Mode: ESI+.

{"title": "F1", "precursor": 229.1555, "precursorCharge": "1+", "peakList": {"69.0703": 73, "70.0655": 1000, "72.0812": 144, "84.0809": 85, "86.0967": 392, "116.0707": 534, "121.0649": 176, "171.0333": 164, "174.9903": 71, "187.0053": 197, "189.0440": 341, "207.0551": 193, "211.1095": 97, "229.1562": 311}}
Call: Likely formula C11H20N2O3 ([M+H]+, ion C11H21N2O3+). Class: Carboxylic acids and derivatives. (p = 0.81). RT 50 s.
Peak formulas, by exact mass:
69.0703 C5H9+
70.0655 C4H8N+
72.0812 C4H10N+
84.0809 C5H10N+
86.0967 C5H12N+
116.0707 C5H10NO2+
121.0649 C8H9O+
229.1562 C11H21N2O3+ (precursor)
Candidates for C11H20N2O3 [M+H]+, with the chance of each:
Pro-ile, CCC(C)C(NC(=O)C1CCCN1)C(=O)O (0.07)
Leucylproline, CC(C)CC(N)C(=O)N1CCCC1C(=O)O (0.03)
none of these (0.90)

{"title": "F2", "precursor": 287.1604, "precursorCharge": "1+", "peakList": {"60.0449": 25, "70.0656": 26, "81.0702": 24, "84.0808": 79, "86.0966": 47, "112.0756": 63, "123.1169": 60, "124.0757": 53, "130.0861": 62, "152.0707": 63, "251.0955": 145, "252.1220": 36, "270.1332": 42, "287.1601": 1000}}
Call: Ion formula probably C13H23N2O5+. The call may need more than this one scan. (p = 0.61). RT 80 s.
Peak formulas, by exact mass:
60.0449 C2H6NO+
70.0656 C4H8N+
81.0702 C6H9+
84.0808 C5H10N+
86.0966 C5H12N+
112.0756 C6H10NO+
123.1169 C9H15+
124.0757 C7H10NO+
130.0861 C6H12NO2+
152.0707 C8H10NO2+
252.1220 C13H18NO4+ loss of H2O + NH3
270.1332 C13H20NO5+ loss of NH3
287.1601 C13H23N2O5+ (precursor)

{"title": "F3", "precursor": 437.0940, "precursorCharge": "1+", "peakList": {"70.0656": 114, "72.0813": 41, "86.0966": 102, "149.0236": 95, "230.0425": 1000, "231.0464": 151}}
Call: Low-mass fragments fit 86.0966 C5H12N+, 70.0656 C4H8N+. Formula candidates: C17H17N4O10+ (93% of fragment height). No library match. RT 96 s.

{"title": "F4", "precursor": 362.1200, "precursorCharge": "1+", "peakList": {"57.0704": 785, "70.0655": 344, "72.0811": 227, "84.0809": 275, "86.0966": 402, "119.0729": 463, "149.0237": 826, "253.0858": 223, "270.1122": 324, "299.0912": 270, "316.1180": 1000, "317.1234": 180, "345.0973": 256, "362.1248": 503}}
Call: Low-mass fragments fit 86.0966 C5H12N+, 84.0809 C5H10N+, 72.0811 C4H10N+, 70.0655 C4H8N+, 57.0704 C4H9+. Often a marker: 86.0966 (leucine or isoleucine immonium), 84.0809 (lysine or pipecolate immonium), 70.0655 (proline immonium); isomers are possible. Formula candidates: C16H21NNaO7+ (87% of fragment height). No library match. RT 99 s.

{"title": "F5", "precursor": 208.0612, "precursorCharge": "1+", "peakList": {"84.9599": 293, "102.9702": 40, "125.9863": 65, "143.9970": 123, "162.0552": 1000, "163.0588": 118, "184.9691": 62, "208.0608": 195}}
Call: Likely formula C10H9NO4 ([M+H]+, ion C10H10NO4+). (p = 0.90). RT 89 s.
Peak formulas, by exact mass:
162.0552 C9H8NO2+ loss of CH2O2
208.0608 C10H10NO4+ (precursor)

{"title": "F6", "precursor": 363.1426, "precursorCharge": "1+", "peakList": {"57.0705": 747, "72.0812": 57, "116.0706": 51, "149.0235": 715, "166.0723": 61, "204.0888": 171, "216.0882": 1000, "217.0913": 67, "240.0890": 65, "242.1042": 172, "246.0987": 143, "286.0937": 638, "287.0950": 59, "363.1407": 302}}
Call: Low-mass fragments fit 116.0706 C5H10NO2+, 72.0812 C4H10N+, 57.0705 C4H9+. No confident formula. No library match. RT 63 s.

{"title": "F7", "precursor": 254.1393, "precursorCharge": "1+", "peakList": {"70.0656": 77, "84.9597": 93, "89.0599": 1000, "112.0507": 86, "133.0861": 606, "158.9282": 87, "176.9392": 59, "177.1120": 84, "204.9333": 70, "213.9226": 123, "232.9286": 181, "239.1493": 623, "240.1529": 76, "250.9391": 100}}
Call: The ion is C13H20NO4+. A better scan would help confirm this. (p = 0.93). RT 57 s.
Peak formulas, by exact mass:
70.0656 C4H8N+
89.0599 C4H9O2+
133.0861 C6H13O3+
177.1120 C8H17O4+ loss of C5H3N

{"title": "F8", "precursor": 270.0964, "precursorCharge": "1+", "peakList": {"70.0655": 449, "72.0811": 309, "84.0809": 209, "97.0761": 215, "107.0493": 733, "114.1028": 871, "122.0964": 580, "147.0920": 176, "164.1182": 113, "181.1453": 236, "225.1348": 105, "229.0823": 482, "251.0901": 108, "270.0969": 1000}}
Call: Low-mass fragments fit 122.0964 C8H12N+, 97.0761 C5H9N2+, 84.0809 C5H10N+, 72.0811 C4H10N+, 70.0655 C4H8N+. Often a marker: 84.0809 (lysine or pipecolate immonium), 70.0655 (proline immonium); isomers are possible. No confident formula. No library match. RT 55 s.

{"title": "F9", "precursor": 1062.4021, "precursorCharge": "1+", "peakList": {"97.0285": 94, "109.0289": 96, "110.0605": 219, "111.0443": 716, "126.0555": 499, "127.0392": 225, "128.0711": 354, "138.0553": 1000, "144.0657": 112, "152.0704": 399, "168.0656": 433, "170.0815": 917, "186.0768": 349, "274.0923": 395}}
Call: Low-mass fragments fit 144.0657 C6H10NO3+. No confident formula. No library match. RT 50 s.

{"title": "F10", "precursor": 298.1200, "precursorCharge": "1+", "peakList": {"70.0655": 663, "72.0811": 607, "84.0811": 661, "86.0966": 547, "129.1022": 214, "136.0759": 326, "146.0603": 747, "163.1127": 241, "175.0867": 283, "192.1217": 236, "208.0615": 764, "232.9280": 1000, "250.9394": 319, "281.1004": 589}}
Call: Low-mass fragments fit 163.1127 C11H15O+, 86.0966 C5H12N+, 84.0811 C5H10N+, 72.0811 C4H10N+, 70.0655 C4H8N+. Often a marker: 86.0966 (leucine or isoleucine immonium), 84.0811 (lysine or pipecolate immonium), 70.0655 (proline immonium); isomers are possible. No confident formula. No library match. RT 87 s.

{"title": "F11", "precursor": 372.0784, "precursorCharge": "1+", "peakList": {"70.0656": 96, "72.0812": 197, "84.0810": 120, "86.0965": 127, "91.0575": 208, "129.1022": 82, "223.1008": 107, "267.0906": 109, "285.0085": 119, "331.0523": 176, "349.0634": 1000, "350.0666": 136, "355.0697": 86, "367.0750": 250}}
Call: Low-mass fragments fit 86.0965 C5H12N+, 84.0810 C5H10N+, 72.0812 C4H10N+, 70.0656 C4H8N+. No confident formula. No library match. RT 102 s.

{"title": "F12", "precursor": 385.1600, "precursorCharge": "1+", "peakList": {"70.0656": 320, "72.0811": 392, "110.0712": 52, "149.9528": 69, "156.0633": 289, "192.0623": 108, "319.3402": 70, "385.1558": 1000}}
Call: Low-mass fragments fit 72.0811 C4H10N+, 70.0656 C4H8N+. Often a marker: 70.0656 (proline immonium); isomers are possible. No confident formula. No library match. RT 65 s.

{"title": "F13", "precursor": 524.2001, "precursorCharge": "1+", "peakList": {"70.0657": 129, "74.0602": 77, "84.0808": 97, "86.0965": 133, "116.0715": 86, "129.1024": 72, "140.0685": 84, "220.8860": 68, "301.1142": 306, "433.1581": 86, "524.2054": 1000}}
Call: Low-mass fragments fit 116.0715 C5H10NO2+, 86.0965 C5H12N+, 84.0808 C5H10N+, 74.0602 C3H8NO+, 70.0657 C4H8N+. Often a marker: 86.0965 (leucine or isoleucine immonium), 84.0808 (lysine or pipecolate immonium), 70.0657 (proline immonium); isomers are possible. Formula candidates: C25H31N3NaO8+ (92% of fragment height). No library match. RT 110 s.

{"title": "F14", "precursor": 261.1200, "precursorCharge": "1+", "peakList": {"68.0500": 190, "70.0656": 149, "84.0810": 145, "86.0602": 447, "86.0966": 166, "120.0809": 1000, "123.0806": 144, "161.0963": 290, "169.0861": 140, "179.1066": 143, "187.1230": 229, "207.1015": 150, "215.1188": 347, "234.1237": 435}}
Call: Low-mass fragments fit 120.0809 C8H10N+, 86.0966 C5H12N+, 86.0602 C4H8NO+, 84.0810 C5H10N+, 70.0656 C4H8N+, 68.0500 C4H6N+. Often a marker: 120.0809 (phenylalanine immonium), 86.0966 (leucine or isoleucine immonium); isomers are possible. No confident formula. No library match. RT 112 s.

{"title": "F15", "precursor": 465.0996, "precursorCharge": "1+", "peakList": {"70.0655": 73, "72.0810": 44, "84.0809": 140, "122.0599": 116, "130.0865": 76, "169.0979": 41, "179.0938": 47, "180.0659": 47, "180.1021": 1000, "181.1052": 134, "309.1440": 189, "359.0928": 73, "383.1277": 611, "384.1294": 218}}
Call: Low-mass fragments fit 84.0809 C5H10N+, 70.0655 C4H8N+. No confident formula. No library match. RT 90 s.

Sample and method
Organism: Rattus norvegicus
Acquired on: Q Exactive
Material: feces
Project: ONR RatStudy
